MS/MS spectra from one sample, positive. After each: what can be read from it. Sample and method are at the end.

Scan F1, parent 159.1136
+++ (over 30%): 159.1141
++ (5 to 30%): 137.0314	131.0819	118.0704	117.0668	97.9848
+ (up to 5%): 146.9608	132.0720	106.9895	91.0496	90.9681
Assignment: Neutral losses: C2H4 to 131.0819, C3H6 to 117.0668, C5H8 to 91.0496. RT 3.1 min.

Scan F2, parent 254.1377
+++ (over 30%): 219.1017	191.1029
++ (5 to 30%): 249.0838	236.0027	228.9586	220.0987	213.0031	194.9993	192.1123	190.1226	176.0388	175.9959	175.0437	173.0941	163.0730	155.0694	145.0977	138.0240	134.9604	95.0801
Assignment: The ion is C13H20NO4+. This scan alone may not settle the call. Much of the strong signal is not assigned to this ion. RT 3.1 min.

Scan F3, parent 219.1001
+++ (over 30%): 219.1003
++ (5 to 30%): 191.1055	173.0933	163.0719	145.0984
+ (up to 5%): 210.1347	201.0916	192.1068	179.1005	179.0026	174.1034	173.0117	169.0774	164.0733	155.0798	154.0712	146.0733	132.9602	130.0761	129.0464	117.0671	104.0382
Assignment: The ion is C13H15O3+. This scan alone may not settle the call. RT 3.1 min.

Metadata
Organism: Homo sapiens
Acquired on: maXis
Study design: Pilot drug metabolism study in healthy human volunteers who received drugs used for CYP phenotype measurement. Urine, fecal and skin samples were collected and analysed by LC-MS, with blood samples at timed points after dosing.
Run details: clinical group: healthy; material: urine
Dataset: DrugMetabolism
Keywords: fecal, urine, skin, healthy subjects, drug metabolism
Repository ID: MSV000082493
